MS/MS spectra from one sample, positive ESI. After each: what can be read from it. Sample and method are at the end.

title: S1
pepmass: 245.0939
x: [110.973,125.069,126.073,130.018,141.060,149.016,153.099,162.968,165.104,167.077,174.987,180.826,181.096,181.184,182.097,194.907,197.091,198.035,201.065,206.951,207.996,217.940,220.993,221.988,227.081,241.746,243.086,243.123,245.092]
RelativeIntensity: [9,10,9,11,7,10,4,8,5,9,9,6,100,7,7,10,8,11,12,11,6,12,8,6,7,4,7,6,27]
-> Best ion formula, uncertain: C10H17N2O3S+. This scan alone may not settle the call. Estimated probability 0.60. Elutes at 0.5 min.
Peak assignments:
- m/z 197.091 C9H13N2O3+
- m/z 181.096 C9H13N2O2+
- m/z 149.016 C7H5N2S+
- m/z 125.069 C6H9N2O+
Chance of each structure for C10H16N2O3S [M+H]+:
- Cyclo(L-Pro-OMet), C[S+]([O-])CCC1NC(=O)C2CCCN2C1=O (33%)
- other (67%)

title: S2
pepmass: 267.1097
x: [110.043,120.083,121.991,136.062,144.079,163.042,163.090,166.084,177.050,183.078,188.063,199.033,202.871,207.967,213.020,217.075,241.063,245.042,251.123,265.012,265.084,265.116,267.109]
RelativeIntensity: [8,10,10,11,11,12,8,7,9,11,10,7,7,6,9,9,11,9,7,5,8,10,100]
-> Best ion formula, uncertain: C14H16N2NaO2+. This ion alone may not settle the call. Elutes at 3.5 min.

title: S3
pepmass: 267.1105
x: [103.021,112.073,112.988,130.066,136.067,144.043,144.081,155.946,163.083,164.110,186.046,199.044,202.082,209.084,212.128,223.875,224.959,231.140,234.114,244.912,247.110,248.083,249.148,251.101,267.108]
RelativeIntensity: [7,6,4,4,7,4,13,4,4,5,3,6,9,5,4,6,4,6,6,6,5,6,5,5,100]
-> Ion formula C14H16N2NaO2+; adduct and structure open. This ion alone may not settle the call. Elutes at 3.6 min.

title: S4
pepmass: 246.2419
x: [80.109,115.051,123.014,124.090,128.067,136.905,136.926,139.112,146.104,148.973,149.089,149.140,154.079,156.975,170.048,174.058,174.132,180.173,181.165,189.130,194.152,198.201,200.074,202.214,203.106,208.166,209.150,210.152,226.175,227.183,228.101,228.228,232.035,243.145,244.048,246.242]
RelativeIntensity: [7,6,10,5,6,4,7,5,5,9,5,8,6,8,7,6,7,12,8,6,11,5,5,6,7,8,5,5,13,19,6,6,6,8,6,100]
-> Precursor loses H2O to 228.228. Elutes at 6.0 min.

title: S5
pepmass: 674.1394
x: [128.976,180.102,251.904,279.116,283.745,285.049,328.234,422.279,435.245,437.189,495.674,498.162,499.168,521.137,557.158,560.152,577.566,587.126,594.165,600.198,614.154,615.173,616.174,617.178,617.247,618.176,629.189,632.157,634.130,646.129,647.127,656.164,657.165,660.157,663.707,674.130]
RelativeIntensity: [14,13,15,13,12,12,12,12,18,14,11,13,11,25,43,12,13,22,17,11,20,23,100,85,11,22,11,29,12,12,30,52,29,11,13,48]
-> Precursor loses HCN to 647.127, HPO3 to 594.165. Elutes at 8.0 min.

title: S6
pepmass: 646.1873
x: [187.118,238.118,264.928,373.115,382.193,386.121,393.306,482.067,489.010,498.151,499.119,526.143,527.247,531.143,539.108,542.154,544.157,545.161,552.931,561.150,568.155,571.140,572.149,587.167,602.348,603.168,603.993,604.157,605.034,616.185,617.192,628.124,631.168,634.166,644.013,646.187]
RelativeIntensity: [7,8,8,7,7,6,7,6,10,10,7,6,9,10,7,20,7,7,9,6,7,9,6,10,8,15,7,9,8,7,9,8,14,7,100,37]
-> Best ion formula, uncertain: C36H33KNO8+. This ion alone may not settle the call. Elutes at 8.6 min.

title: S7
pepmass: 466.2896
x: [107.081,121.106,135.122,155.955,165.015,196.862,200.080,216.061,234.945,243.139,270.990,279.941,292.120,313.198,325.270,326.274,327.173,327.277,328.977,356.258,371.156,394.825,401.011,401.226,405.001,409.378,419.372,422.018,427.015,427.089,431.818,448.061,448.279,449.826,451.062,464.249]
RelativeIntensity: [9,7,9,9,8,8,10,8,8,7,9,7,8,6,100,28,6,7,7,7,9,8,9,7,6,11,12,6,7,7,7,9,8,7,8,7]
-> Best ion formula, uncertain: C22H45NO7P+. This scan alone may not settle the call. Estimated probability 0.85. Elutes at 8.8 min.
Peak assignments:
- m/z 448.279 C22H43NO6P+
- m/z 356.258 C16H39NO5P+
- m/z 325.270 C20H37O3+
- m/z 243.139 C16H19O2+
- m/z 216.061 C5H15NO6P+

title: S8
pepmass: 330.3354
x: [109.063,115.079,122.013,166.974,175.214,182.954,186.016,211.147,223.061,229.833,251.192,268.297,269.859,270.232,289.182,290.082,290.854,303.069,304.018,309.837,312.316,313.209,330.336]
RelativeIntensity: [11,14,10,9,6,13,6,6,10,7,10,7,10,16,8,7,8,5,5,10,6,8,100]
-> Best ion formula, uncertain: C20H44NO2+. This scan alone may not settle the call. Elutes at 9.5 min.

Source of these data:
Source given for the study: mixed oral bacterial isolates
MS platform: maXis
Sample: material: biofilm extract; medium: SHI medium with sucrose
Dataset: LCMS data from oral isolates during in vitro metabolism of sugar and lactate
